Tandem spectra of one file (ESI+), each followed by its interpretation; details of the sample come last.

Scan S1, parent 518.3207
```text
mz[104.107]=22
mz[146.982]=663 "C2H5NaO4P+"
mz[313.274]=416 "C19H37O3+"
mz[314.278]=42
mz[335.256]=26
mz[459.249]=999 "C21H41NaO7P+ (loss of C3H9N)"
mz[460.252]=117
mz[518.323]=336 "C24H50NNaO7P+ (precursor)"
```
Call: Tentatively the lipid LPC 16:0 (C24H50NO7P, [M+Na]+). RT = 7.1 min

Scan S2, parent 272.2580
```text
mz[90.055]=16
mz[244.263]=786 "C15H34NO+ (loss of CO)"
mz[254.248]=317 "C16H32NO+ (loss of H2O)"
mz[272.259]=999 "C16H34NO2+ (precursor)"
```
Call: C16H34NO2+; most likely C16H33NO2 as [M+H]+. No structure assigned. RT = 7.1 min

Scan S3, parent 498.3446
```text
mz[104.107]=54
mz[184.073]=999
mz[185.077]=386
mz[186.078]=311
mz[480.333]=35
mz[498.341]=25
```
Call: Best ion formula, uncertain: C24H51NO7P+. What was isolated is the M+2 isotope of that ion. RT = 7.2 min

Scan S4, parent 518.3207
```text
mz[104.107]=98 "C5H14NO+"
mz[146.982]=851 "C2H5NaO4P+"
mz[313.274]=620 "C19H37O3+"
mz[335.256]=29
mz[459.249]=999 "C21H41NaO7P+ (loss of C3H9N)"
mz[518.322]=184 "C24H50NNaO7P+ (precursor)"
```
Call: Tentatively the lipid LPC 16:0 (C24H50NO7P, [M+Na]+). RT = 7.2 min

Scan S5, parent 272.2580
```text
mz[226.253]=31
mz[244.263]=999 "C15H34NO+ (loss of CO)"
mz[254.248]=382 "C16H32NO+ (loss of H2O)"
mz[272.259]=992 "C16H34NO2+ (precursor)"
```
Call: C16H34NO2+; most likely C16H33NO2 as [M+H]+. No structure assigned. RT = 7.3 min

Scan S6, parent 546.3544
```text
mz[104.107]=415 "C5H14NO+"
mz[146.982]=78
mz[184.073]=999 "C5H15NO4P+"
mz[258.110]=22
mz[340.292]=31
mz[486.267]=52
mz[528.345]=93 "C28H51NO6P+ (loss of H2O)"
mz[546.355]=176 "C28H53NO7P+ (precursor)"
```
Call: Likely the lipid LPC 20:3 (C28H52NO7P, [M+H]+). RT = 7.3 min

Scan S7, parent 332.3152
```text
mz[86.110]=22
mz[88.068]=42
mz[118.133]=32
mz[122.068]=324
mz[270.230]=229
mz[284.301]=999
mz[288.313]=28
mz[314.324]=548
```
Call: Best ion formula, uncertain: C19H42NO3+. A better scan would help confirm this. RT = 7.3 min

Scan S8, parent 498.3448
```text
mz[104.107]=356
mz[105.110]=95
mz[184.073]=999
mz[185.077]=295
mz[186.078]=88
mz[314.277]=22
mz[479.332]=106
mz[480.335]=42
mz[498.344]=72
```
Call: Composition C24H51NO7P+; not identified further. Class: Glycerophospholipids. What was isolated is the M+2 isotope of that ion. RT = 7.3 min

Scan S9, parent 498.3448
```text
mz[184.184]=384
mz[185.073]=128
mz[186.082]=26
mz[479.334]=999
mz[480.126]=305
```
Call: Composition C24H51NO7P+; not identified further. What was isolated is the M+2 isotope of that ion. RT = 7.4 min

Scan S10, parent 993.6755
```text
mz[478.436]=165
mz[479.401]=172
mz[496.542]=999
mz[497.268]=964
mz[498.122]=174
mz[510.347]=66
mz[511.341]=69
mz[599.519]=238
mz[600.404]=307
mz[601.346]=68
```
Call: Best ion formula, uncertain: C48H101N2O14P2+. What was isolated is the M+2 isotope of that ion. RT = 7.4 min

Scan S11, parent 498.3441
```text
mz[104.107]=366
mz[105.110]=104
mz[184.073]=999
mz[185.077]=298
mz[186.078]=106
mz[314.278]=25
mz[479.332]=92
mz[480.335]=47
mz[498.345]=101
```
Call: Best ion formula, uncertain: C24H51NO7P+. What was isolated is the M+2 isotope of that ion. RT = 7.5 min

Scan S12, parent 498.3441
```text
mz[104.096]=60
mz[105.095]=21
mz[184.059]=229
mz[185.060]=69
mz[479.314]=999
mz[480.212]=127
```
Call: Best ion formula, uncertain: C24H51NO7P+. What was isolated is the M+2 isotope of that ion. RT = 7.5 min

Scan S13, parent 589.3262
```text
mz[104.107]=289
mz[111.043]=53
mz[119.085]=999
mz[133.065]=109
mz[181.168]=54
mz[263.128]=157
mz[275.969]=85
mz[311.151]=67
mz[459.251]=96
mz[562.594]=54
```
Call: Fragments with one fitting formula: 119.085 C9H11+, 104.107 C5H14NO+. RT = 7.5 min

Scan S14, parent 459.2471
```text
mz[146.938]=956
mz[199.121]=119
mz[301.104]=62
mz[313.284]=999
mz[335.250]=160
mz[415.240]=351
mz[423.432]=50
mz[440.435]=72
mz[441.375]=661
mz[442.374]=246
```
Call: Best ion formula, uncertain: C21H41NaO7P+. A better scan would help confirm this. Some main peaks are unassigned, so the spectrum may be mixed. RT = 7.5 min

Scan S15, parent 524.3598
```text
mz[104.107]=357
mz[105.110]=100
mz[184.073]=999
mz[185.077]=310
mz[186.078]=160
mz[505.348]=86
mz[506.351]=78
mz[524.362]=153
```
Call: Composition C26H53NO7P+; not identified further. Class: Glycerophospholipids. What was isolated is the M+2 isotope of that ion. RT = 7.6 min

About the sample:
Species: Homo sapiens
Extract: modified Folch chloroform/methanol
Method: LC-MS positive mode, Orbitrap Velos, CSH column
Material: plasma
Data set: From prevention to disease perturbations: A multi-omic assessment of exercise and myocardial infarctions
